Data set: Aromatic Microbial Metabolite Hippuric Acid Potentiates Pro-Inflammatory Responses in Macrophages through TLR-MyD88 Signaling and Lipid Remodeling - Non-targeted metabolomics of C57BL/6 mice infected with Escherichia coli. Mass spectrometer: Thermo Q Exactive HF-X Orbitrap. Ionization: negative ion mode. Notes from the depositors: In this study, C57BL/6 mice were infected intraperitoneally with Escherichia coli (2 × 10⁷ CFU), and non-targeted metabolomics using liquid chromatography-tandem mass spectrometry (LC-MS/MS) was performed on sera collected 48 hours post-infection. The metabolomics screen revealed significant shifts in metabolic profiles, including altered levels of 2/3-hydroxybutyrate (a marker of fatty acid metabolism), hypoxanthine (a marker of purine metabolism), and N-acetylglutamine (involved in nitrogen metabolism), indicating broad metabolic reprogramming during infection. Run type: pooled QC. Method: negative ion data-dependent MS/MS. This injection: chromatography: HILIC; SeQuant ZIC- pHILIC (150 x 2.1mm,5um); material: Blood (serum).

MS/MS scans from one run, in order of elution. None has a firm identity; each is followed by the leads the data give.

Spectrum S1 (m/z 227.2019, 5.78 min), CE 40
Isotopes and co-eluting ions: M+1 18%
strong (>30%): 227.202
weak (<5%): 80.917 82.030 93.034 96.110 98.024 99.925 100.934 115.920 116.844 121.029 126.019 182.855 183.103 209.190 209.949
Ion formula probably C14H27O2-. A better scan would help confirm this.

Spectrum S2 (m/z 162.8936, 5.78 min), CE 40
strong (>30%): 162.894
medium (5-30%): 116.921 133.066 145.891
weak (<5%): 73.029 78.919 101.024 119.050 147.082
No formula scored well. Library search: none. The spectrum may be mixed.

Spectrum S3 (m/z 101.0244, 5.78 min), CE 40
strong (>30%): 64.081 73.029 [C3H5O2- loss of CO] 101.024 [C4H5O3- (precursor)]
Ion formula C4H5O3-; adduct and structure open. A better scan would help confirm this. The spectrum may be mixed.

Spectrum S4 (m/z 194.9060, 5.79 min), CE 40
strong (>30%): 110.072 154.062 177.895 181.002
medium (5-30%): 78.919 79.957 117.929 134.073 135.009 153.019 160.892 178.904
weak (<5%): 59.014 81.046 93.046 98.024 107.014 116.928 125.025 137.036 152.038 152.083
No formula scored well. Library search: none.

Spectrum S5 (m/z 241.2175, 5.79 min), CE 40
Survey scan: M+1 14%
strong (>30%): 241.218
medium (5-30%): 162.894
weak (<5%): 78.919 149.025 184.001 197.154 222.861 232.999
Likely formula C15H30O2 ([M-H]-, ion C15H29O2-).

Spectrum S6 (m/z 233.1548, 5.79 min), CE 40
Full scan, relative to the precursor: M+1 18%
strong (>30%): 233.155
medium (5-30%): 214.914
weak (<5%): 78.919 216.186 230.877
Ion formula probably C15H21O2-.

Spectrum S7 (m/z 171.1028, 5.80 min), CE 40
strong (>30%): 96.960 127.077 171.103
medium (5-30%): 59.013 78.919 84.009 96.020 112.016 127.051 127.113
Ion formula probably C9H15O3-. The call may need more than this one scan. The spectrum may be mixed.

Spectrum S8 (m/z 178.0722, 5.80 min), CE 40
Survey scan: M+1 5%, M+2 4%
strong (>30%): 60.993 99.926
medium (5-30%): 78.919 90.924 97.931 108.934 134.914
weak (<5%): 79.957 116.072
Ion formula probably C6H12NO5-. Some main peaks are unassigned, so the spectrum may be mixed.

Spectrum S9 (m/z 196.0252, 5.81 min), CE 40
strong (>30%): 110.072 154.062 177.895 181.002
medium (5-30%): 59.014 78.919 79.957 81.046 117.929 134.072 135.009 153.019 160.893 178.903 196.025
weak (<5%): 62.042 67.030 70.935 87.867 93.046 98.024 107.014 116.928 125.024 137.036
Ion formula C8H6NO5-; adduct and structure open. Some main peaks are unassigned, so the spectrum may be mixed. The spectrum may be mixed.

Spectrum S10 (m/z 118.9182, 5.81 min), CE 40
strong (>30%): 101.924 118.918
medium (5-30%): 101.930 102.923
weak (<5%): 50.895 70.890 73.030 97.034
Reads as inorganic or metal-containing ion. The spectrum may be mixed.

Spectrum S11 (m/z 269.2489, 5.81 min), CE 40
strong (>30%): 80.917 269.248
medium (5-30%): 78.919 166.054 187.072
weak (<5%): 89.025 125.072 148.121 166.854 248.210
Ion formula probably C17H33O2-. A better scan would help confirm this. Some main peaks are unassigned, so the spectrum may be mixed. The spectrum may be mixed.

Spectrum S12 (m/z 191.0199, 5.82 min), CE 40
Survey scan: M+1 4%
strong (>30%): 57.034 [C3H5O-] 71.014 [C3H3O2-] 85.030 [C4H5O2-] 99.009 [C4H3O3- loss of C2H4O4] 99.926 129.019 [C5H5O4- loss of CH2O3]
medium (5-30%): 67.019 [C4H3O-] 83.014 [C4H3O2-] 87.009 [C3H3O3-] 115.116
[M-H]- of C6H8O7; best candidate, uncertain: Citric acid, O=C(O)CC(O)(CC(=O)O)C(=O)O.
Candidates for C6H8O7 [M-H]-, with the chance of each: 65% Citric acid, O=C(O)CC(O)(CC(=O)O)C(=O)O; 5% Glucaro-1,4-lactone, O=C1OC(C(O)C(=O)O)C(O)C1O; 30% other

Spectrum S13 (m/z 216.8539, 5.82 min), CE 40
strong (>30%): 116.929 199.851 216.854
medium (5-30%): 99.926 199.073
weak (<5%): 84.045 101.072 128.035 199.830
Reads as inorganic or metal-containing ion.

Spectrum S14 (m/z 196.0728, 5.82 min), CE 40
strong (>30%): 110.072 [C5H8N3- loss of C3H2O3] 154.062 [C6H8N3O2- loss of C2H2O] 177.895 181.002 196.069
medium (5-30%): 59.014 [C2H3O2- acetate or sugar cross-ring ion] 78.919 79.957 81.046 [C4H5N2- from *Cc1cnc[nH]1] 93.046 [C5H5N2-] 117.928 125.024 [C6H5O3- loss of C2H5N3] 134.073 [C7H8N3- loss of CH2O3] 135.009 153.019 160.892 178.904
weak (<5%): 58.029 79.019 98.025 116.929 137.035 152.039 152.083 178.890
Likely N-Acetylhistidine, CC(=O)NC(Cc1cnc[nH]1)C(=O)O (C8H11N3O3, [M-H]-). The spectrum may be mixed.
Candidates for C8H11N3O3 [M-H]-, with the chance of each: 72% N-Acetylhistidine, CC(=O)NC(Cc1cnc[nH]1)C(=O)O; 4% 2-acetamido-3-(1H-imidazol-2-yl)propanoic acid, CC(=O)NC(Cc1ncc[nH]1)C(=O)O (in silico); 3% 3-(1-acetylimidazol-2-yl)-2-aminopropanoic acid, CC(=O)n1ccnc1CC(N)C(=O)O; 21% other

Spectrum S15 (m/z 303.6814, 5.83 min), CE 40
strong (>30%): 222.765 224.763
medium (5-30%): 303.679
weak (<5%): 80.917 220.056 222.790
Reads as inorganic or metal-containing ion.

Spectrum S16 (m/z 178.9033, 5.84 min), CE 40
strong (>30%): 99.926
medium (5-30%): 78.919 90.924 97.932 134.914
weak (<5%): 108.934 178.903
Reads as inorganic or metal-containing ion. The spectrum may be mixed.

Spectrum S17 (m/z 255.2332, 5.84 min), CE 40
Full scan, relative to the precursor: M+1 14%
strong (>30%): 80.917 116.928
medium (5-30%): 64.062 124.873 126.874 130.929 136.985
Ion formula probably C16H31O2-. Some main peaks are unassigned, so the spectrum may be mixed.

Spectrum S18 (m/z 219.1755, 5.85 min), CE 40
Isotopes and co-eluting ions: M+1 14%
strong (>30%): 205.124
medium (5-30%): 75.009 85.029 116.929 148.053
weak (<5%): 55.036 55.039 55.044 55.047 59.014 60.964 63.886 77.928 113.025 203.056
Ion formula probably C15H23O-. Some main peaks are unassigned, so the spectrum may be mixed.

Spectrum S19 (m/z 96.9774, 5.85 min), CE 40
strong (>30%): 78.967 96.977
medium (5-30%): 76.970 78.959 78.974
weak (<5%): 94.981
Reads as inorganic or metal-containing ion. The spectrum may be mixed.
